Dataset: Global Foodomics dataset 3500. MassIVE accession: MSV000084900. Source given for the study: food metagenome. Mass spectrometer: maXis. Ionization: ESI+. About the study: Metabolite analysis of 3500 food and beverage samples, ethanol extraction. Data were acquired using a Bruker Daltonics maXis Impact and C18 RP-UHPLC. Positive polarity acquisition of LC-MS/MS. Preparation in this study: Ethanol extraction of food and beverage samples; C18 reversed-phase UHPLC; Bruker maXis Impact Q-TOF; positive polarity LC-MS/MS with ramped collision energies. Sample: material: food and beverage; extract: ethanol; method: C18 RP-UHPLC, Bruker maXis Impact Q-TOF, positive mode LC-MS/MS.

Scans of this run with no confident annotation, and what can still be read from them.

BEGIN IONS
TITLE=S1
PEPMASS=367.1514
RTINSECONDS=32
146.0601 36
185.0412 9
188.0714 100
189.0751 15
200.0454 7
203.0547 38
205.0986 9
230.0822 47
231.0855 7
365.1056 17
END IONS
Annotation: [M+H]+ of C17H22N2O7; a weak lead is 1-beta-D-Glucopyranosyl-L-tryptophan, NC(Cc1cn(C2OC(CO)C(O)C(O)C2O)c2ccccc12)C(=O)O or something close to it. Estimated probability 0.60.
Peak assignments: 146.0601 C9H8NO+; 185.0412 C3H9N2O7+; 188.0714 C11H10NO2+; 203.0547 C8H11O6+; 205.0986 C11H13N2O2+; 230.0822 C13H12NO3+
Structure candidates for C17H22N2O7 [M+H]+, most likely first: Tryptophan 2-C-mannoside, NC(Cc1c(C2OC(CO)C(O)C(O)C2O)[nH]c2ccccc12)C(=O)O 29%; 1-beta-D-Glucopyranosyl-L-tryptophan, NC(Cc1cn(C2OC(CO)C(O)C(O)C2O)c2ccccc12)C(=O)O 9%; NC(Cc1c[nH]c2ccccc12)C(=O)OC1C(O)OC(CO)C(O)C1O 4%; other 58%

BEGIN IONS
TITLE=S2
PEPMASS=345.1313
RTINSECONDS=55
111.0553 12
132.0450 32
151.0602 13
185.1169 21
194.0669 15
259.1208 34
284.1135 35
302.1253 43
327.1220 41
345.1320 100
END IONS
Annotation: Ranked ion formulas (unconfirmed): C15H17N6O4+ (85% of fragment height). Precursor loses H2O to 327.1220, HNCO to 302.1253. Low-mass fragments fit 111.0553 C5H7N2O+.

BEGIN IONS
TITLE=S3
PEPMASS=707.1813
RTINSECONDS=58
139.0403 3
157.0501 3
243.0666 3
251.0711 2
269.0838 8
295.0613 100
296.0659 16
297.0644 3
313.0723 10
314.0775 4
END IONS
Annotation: Tentatively O=C(OC1CC(O)(C(=O)O)CC(O)C1O)C1=Cc2cc(O)c(O)cc2C(c2ccc(O)c(O)c2)C1C(=O)OC1CC(O)(C(=O)O)CC(O)C1O (C32H34O18, [M+H]+). Class: Aryltetralin lignans. Estimated probability 0.51.
Peak assignments: 295.0613 C17H11O5+; 313.0723 C17H13O6+
Structure candidates for C32H34O18 [M+H]+, most likely first: O=C(OC1CC(O)(C(=O)O)CC(O)C1O)C1=Cc2cc(O)c(O)cc2C(c2ccc(O)c(O)c2)C1C(=O)OC1CC(O)(C(=O)O)CC(O)C1O 51%; O=C(C=Cc1cc(O)c2c(c1)C(c1ccc(O)c(O)c1)C(C(=O)OC1CC(O)(C(=O)O)CC(O)C1O)O2)OC1CC(O)(C(=O)O)CC(O)C1O 4%; O=C(C=Cc1ccc(O)c2c1C(C(=O)OC1CC(O)(C(=O)O)CC(O)C1O)C(c1ccc(O)c(O)c1)O2)OC1CC(O)(C(=O)O)CC(O)C1O 4%; O=C(C=Cc1cc(O)c2c(c1)C(C(=O)OC1CC(O)(C(=O)O)CC(O)C1O)C(c1ccc(O)c(O)c1)O2)OC1CC(O)(C(=O)O)CC(O)C1O 3%; other 38%

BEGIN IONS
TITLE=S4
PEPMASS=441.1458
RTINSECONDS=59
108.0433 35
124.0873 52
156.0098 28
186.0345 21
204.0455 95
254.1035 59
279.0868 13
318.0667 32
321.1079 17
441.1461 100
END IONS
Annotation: [M+H]+ of C18H24N4O7S, probably Cc1cc(C)nc(NS(=O)(=O)c2ccc(NC3OC(CO)C(O)C(O)C3O)cc2)n1. Class: Benzene and substituted derivatives. Estimated probability 0.75.
Peak assignments: 108.0433 C4H4N4+•; 124.0873 C6H10N3+; 254.1035 C12H16NO5+; 279.0868 C14H15O6+; 318.0667 C12H16NO7S+; 321.1079 C15H17N2O6+; 441.1461 precursor
Structure candidates for C18H24N4O7S [M+H]+, most likely first: Cc1cc(C)nc(NS(=O)(=O)c2ccc(NC3OC(CO)C(O)C(O)C3O)cc2)n1 75%; other 25%

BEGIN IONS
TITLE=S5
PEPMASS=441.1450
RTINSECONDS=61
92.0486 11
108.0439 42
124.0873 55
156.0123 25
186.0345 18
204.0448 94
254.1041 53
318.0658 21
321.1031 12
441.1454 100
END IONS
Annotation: [M+H]+ of C18H24N4O7S, probably Cc1cc(C)nc(NS(=O)(=O)c2ccc(NC3OC(CO)C(O)C(O)C3O)cc2)n1. Class: Benzene and substituted derivatives. Estimated probability 0.77.
Peak assignments: 108.0439 C6H6NO+; 124.0873 C6H10N3+; 156.0123 C6H6NO2S+; 254.1041 C12H16NO5+; 318.0658 C12H16NO7S+; 441.1454 precursor
Structure candidates for C18H24N4O7S [M+H]+, most likely first: Cc1cc(C)nc(NS(=O)(=O)c2ccc(NC3OC(CO)C(O)C(O)C3O)cc2)n1 77%; other 23%

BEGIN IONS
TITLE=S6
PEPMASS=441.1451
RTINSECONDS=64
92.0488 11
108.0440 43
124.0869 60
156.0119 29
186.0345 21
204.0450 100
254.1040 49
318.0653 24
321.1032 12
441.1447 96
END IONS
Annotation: [M+H]+ of C18H24N4O7S, probably Cc1cc(C)nc(NS(=O)(=O)c2ccc(NC3OC(CO)C(O)C(O)C3O)cc2)n1. Class: Benzene and substituted derivatives. Estimated probability 0.77.
Peak assignments: 108.0440 C6H6NO+; 124.0869 C6H10N3+; 156.0119 C6H6NO2S+; 254.1040 C12H16NO5+; 318.0653 C12H16NO7S+; 441.1447 precursor
Structure candidates for C18H24N4O7S [M+H]+, most likely first: Cc1cc(C)nc(NS(=O)(=O)c2ccc(NC3OC(CO)C(O)C(O)C3O)cc2)n1 77%; other 23%

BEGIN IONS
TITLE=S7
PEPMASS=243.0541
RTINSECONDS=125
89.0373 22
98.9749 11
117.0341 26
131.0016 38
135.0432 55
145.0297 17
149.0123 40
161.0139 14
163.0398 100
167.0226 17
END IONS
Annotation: Probably not a sample metabolite as such: calcium adduct ion, CaC7H13N3O4+. Estimated probability 0.68.

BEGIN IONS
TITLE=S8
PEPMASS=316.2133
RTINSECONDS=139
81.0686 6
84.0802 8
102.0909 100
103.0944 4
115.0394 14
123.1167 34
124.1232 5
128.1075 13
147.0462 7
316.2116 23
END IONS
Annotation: Likely formula C16H29NO5 ([M+H]+, ion C16H30NO5+). Class: Fatty Acyls. Estimated probability 0.90.
Peak assignments: 84.0802 C5H10N+; 102.0909 C5H12NO+; 115.0394 C5H7O3+; 123.1167 C9H15+; 128.1075 C7H14NO+; 316.2116 precursor
Structure candidates for C16H29NO5 [M+H]+, most likely first: COC(=O)CCC(=O)OCCN1C(C)(C)CC(O)CC1(C)C 11%; CC1(C)CC(OC(=O)CCCC(=O)O)CC(C)(C)N1CCO (in silico) 3%; COC(=O)CCC(=O)OC1CC(C)(C)N(CCO)C(C)(C)C1 (in silico) 3%; other 83%

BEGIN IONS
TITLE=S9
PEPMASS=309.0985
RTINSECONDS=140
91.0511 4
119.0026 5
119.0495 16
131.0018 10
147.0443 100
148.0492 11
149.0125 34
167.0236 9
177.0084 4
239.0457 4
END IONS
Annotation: Best ion formula, uncertain: C15H17O7+. Class: Cinnamic acids and derivatives. Estimated probability 0.78.
Peak assignments: 119.0495 C8H7O+; 147.0443 C9H7O2+

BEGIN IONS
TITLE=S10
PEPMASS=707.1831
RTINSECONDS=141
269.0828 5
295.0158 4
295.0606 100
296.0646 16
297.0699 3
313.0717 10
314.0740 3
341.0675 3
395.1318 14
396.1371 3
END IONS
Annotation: Tentatively O=C(OC1CC(O)(C(=O)O)CC(O)C1O)C1=Cc2cc(O)c(O)cc2C(c2ccc(O)c(O)c2)C1C(=O)OC1CC(O)(C(=O)O)CC(O)C1O (C32H34O18, [M+H]+). Class: Aryltetralin lignans. Estimated probability 0.50.
Peak assignments: 269.0828 C16H13O4+; 295.0606 C17H11O5+; 313.0717 C17H13O6+
Structure candidates for C32H34O18 [M+H]+, most likely first: O=C(OC1CC(O)(C(=O)O)CC(O)C1O)C1=Cc2cc(O)c(O)cc2C(c2ccc(O)c(O)c2)C1C(=O)OC1CC(O)(C(=O)O)CC(O)C1O 50%; O=C(C=Cc1cc(O)c2c(c1)C(c1ccc(O)c(O)c1)C(C(=O)OC1CC(O)(C(=O)O)CC(O)C1O)O2)OC1CC(O)(C(=O)O)CC(O)C1O 4%; O=C(C=Cc1ccc(O)c2c1C(C(=O)OC1CC(O)(C(=O)O)CC(O)C1O)C(c1ccc(O)c(O)c1)O2)OC1CC(O)(C(=O)O)CC(O)C1O 4%; O=C(C=Cc1cc(O)c2c(c1)C(C(=O)OC1CC(O)(C(=O)O)CC(O)C1O)C(c1ccc(O)c(O)c1)O2)OC1CC(O)(C(=O)O)CC(O)C1O 3%; other 39%

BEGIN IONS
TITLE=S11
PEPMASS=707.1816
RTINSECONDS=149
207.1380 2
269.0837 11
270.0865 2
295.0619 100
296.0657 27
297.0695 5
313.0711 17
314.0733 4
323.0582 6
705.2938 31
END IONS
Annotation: Likely formula C32H34O18 ([M+H]+, ion C32H35O18+). Class: Aryltetralin lignans. Estimated probability 0.84.
Peak assignments: 295.0619 C17H11O5+; 313.0711 C17H13O6+
Structure candidates for C32H34O18 [M+H]+, most likely first: O=C(OC1CC(O)(C(=O)O)CC(O)C1O)C1=Cc2cc(O)c(O)cc2C(c2ccc(O)c(O)c2)C1C(=O)OC1CC(O)(C(=O)O)CC(O)C1O 50%; O=C(C=Cc1cc(O)c2c(c1)C(c1ccc(O)c(O)c1)C(C(=O)OC1CC(O)(C(=O)O)CC(O)C1O)O2)OC1CC(O)(C(=O)O)CC(O)C1O 4%; O=C(C=Cc1ccc(O)c2c1C(C(=O)OC1CC(O)(C(=O)O)CC(O)C1O)C(c1ccc(O)c(O)c1)O2)OC1CC(O)(C(=O)O)CC(O)C1O 4%; O=C(C=Cc1cc(O)c2c(c1)C(C(=O)OC1CC(O)(C(=O)O)CC(O)C1O)C(c1ccc(O)c(O)c1)O2)OC1CC(O)(C(=O)O)CC(O)C1O 3%; other 39%

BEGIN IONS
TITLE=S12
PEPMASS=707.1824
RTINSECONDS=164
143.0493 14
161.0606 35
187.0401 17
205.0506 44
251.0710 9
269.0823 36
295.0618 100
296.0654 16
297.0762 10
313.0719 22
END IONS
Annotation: Best ion formula, uncertain: C32H35O18+. Estimated probability 0.72.
Peak assignments: 143.0493 C10H7O+; 161.0606 C10H9O2+; 187.0401 C11H7O3+; 205.0506 C11H9O4+; 251.0710 C16H11O3+; 269.0823 C16H13O4+; 295.0618 C17H11O5+; 297.0762 C17H13O5+; 313.0719 C17H13O6+

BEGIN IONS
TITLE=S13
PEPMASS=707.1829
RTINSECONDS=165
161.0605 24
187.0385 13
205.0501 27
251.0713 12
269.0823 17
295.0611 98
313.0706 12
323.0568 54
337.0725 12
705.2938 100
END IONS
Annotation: Likely formula C32H34O18 ([M+H]+, ion C32H35O18+). Estimated probability 0.76.
Peak assignments: 161.0605 C10H9O2+; 205.0501 C11H9O4+; 251.0713 C16H11O3+; 269.0823 C16H13O4+; 295.0611 C17H11O5+; 313.0706 C17H13O6+; 323.0568 C18H11O6+; 337.0725 C19H13O6+
Structure candidates for C32H34O18 [M+H]+, most likely first: O=C(OC1CC(O)(C(=O)O)CC(O)C1O)C1=Cc2cc(O)c(O)cc2C(c2ccc(O)c(O)c2)C1C(=O)OC1CC(O)(C(=O)O)CC(O)C1O 29%; O=C(C=Cc1cc(O)c2c(c1)C(C(=O)OC1CC(O)(C(=O)O)CC(O)C1O)C(c1ccc(O)c(O)c1)O2)OC1CC(O)(C(=O)O)CC(O)C1O 12%; O=C(C=Cc1ccc(O)c2c1C(C(=O)OC1CC(O)(C(=O)O)CC(O)C1O)C(c1ccc(O)c(O)c1)O2)OC1CC(O)(C(=O)O)CC(O)C1O 5%; O=C(C=Cc1cc(O)c2c(c1)C(c1ccc(O)c(O)c1)C(C(=O)OC1CC(O)(C(=O)O)CC(O)C1O)O2)OC1CC(O)(C(=O)O)CC(O)C1O 4%; other 50%

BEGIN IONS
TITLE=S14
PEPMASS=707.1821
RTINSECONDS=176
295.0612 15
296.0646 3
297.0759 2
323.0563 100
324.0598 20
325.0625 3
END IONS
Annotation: Best ion formula, uncertain: C32H35O18+. Estimated probability 0.80.
Peak assignments: 295.0612 C17H11O5+; 323.0563 C18H11O6+

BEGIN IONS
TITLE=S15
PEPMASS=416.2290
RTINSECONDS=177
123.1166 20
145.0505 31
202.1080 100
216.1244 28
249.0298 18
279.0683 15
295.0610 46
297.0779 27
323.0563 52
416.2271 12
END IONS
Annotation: Composition C20H34NO8+; not identified further. This scan alone may not settle the call. Much of the strong signal is not assigned to this ion.

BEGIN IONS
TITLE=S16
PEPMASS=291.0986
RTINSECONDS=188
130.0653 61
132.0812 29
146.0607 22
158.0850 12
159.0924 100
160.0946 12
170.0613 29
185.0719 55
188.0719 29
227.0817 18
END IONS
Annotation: Tentatively Malonyltryptophan, O=C(O)CC(=O)NC(Cc1c[nH]c2ccccc12)C(=O)O (C14H14N2O5, [M+H]+). Class: Carboxylic acids and derivatives. Estimated probability 0.66.
Peak assignments: 130.0653 C9H8N+; 132.0812 C9H10N+; 146.0607 C9H8NO+; 158.0850 C10H10N2+•; 159.0924 C10H11N2+; 170.0613 C11H8NO+; 185.0719 C11H9N2O+; 188.0719 C11H10NO2+; 227.0817 C13H11N2O2+ (CH2O2 + H2O lost)
Structure candidates for C14H14N2O5 [M+H]+, most likely first: Malonyltryptophan, O=C(O)CC(=O)NC(Cc1c[nH]c2ccccc12)C(=O)O 66%; other 34%

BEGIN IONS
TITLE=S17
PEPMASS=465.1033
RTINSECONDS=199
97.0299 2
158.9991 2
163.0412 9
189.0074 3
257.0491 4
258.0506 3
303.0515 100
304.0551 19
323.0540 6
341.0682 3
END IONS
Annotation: Composition C21H21O12+; not identified further. Class: Flavonoids. This scan alone may not settle the call. Estimated probability 0.97.
Peak assignments: 303.0515 C15H11O7+

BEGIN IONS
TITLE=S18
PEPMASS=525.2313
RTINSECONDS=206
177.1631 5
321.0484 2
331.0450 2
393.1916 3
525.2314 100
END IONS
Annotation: Composition C24H38NaO11+; not identified further. This scan alone may not settle the call.

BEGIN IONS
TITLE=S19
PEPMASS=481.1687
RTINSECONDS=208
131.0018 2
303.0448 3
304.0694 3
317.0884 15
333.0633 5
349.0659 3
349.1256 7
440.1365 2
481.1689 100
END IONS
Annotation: [M+Na]+ of C21H30O11; a weak lead is Gein, C=CCc1ccc(OC2OC(COC3OCC(O)C(O)C3O)C(O)C(O)C2O)c(OC)c1 or something close to it. This scan alone may not settle the call. Estimated probability 0.51.
Peak assignments: 317.0884 C13H17O9+; 349.1256 C16H22NaO7+; 481.1689 precursor
Structure candidates for C21H30O11 [M+Na]+, most likely first: Gein, C=CCc1ccc(OC2OC(COC3OCC(O)C(O)C3O)C(O)C(O)C2O)c(OC)c1 12%; Eugenol O-[a-Arabinofuranosyl-(1->6)-b-glucopyranoside], C=CCc1ccc(OC2OC(COC3OC(CO)C(O)C3O)C(O)C(O)C2O)c(OC)c1 7%; 2-Methoxy-4-allylphenyl 6-O-apio-furanosyl-glucopyranoside, C=CCc1ccc(OC2OC(COC3OCC(O)(CO)C3O)C(O)C(O)C2O)c(OC)c1 7%; other 74%

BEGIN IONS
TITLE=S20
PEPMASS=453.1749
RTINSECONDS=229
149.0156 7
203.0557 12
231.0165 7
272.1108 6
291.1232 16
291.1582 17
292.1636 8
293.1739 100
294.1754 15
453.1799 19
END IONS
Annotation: Ranked ion formulas (unconfirmed): C16H30N4O9P+ (94% of fragment height). Precursor loses C6H10O5 to 291.1232.

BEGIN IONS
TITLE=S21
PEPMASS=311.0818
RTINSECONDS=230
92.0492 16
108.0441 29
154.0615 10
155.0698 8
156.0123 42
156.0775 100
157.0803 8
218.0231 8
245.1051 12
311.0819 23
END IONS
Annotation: [M+H]+ of C12H14N4O4S, probably Sulfadimethoxine, COc1cc(NS(=O)(=O)c2ccc(N)cc2)nc(OC)n1. Class: Benzene and substituted derivatives. Estimated probability 0.79.
Peak assignments: 92.0492 C6H6N+; 108.0441 C6H6NO+; 154.0615 C6H8N3O2+; 156.0123 C6H6NO2S+; 156.0775 C6H10N3O2+; 218.0231 C6H8N3O4S+ (C6H7N lost); 245.1051 C12H13N4O2+ (H2O2S lost); 311.0819 precursor
Structure candidates for C12H14N4O4S [M+H]+, most likely first: Sulfadimethoxine, COc1cc(NS(=O)(=O)c2ccc(N)cc2)nc(OC)n1 79%; sulphamoprine, COc1cc(OC)nc(NS(=O)(=O)c2ccc(N)cc2)n1 9%; Sulfadoxine, COc1ncnc(NS(=O)(=O)c2ccc(N)cc2)c1OC 5%; other 7%

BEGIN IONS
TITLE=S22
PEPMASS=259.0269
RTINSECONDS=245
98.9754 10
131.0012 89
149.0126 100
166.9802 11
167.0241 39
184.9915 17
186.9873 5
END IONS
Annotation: Likely metal adduct ion. Estimated probability 0.82.

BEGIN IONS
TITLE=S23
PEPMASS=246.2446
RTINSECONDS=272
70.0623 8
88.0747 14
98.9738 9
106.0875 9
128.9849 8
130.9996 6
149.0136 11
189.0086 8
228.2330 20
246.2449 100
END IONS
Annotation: Composition C14H32NO2+; not identified further. This scan alone may not settle the call.

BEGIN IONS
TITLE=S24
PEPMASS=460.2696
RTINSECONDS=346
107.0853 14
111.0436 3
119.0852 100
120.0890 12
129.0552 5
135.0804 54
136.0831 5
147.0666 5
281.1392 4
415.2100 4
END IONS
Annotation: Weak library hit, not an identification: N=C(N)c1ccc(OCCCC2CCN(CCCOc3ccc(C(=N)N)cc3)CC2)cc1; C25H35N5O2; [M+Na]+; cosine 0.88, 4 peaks. Low-mass fragments fit 119.0852 C9H11+, 107.0853 C8H11+.

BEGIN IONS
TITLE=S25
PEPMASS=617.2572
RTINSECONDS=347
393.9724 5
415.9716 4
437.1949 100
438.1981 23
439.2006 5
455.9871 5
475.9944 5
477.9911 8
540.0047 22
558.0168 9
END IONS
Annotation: Likely formula C30H42O12 ([M+Na]+, ion C30H42NaO12+). Estimated probability 0.73.
Peak assignments: 437.1949 C24H30NaO6+

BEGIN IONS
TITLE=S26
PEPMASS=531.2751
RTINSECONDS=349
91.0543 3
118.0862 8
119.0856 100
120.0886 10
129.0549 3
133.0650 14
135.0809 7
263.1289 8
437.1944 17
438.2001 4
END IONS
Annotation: Low-mass fragments fit 119.0856 C9H11+, 118.0862 C5H12NO2+.

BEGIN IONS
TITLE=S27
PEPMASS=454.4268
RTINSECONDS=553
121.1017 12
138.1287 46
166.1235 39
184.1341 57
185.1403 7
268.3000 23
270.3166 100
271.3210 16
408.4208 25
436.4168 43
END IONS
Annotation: [M+H]+ of C28H55NO3; a weak lead is 10-(octadecylamino)-10-oxodecanoic acid, CCCCCCCCCCCCCCCCCCNC(=O)CCCCCCCCC(=O)O or something close to it. Class: Fatty Acyls. Estimated probability 0.68.
Peak assignments: 121.1017 C9H13+; 138.1287 C9H16N+; 166.1235 C10H16NO+; 184.1341 C10H18NO2+; 268.3000 C18H38N+; 270.3166 C18H40N+; 408.4208 C27H54NO+ (CH2O2 lost); 436.4168 C28H54NO2+ (H2O lost)
Structure candidates for C28H55NO3 [M+H]+, most likely first: 10-(octadecylamino)-10-oxodecanoic acid, CCCCCCCCCCCCCCCCCCNC(=O)CCCCCCCCC(=O)O 68%; other 32%

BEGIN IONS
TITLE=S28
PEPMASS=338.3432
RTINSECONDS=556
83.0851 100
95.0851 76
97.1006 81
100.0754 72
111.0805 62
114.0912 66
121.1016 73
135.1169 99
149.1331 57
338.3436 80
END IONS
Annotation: Likely formula C22H43NO ([M+H]+, ion C22H44NO+). Class: Fatty Acyls. Estimated probability 0.97.
Peak assignments: 83.0851 C6H11+; 95.0851 C7H11+; 97.1006 C7H13+; 100.0754 C5H10NO+; 111.0805 C7H11O+; 114.0912 C6H12NO+; 121.1016 C9H13+; 135.1169 C10H15+; 149.1331 C11H17+; 338.3436 precursor

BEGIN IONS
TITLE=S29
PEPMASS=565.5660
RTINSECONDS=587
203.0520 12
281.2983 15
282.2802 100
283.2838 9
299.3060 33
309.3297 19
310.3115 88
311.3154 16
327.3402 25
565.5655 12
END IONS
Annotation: Best ion formula, uncertain: C36H73N2O2+. The call may need more than this one scan. Estimated probability 0.83.
Peak assignments: 282.2802 C18H36NO+; 299.3060 C18H39N2O+; 310.3115 C20H40NO+; 565.5655 precursor
Structure candidates for C36H72N2O2 [M+H]+, most likely first: N-[2-(hexadecanoylamino)ethyl]octadecanamide, CCCCCCCCCCCCCCCCCC(=O)NCCNC(=O)CCCCCCCCCCCCCCC 11%; CCCCCCCCCCCCCCCC(=O)NCCN(CC)C(=O)CCCCCCCCCCCCCCC (in silico) 5%; other 84%

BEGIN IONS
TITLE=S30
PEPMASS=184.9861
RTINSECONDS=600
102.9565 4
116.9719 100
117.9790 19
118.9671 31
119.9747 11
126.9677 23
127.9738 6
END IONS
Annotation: Likely inorganic or metal-containing ion. Estimated probability 0.80.
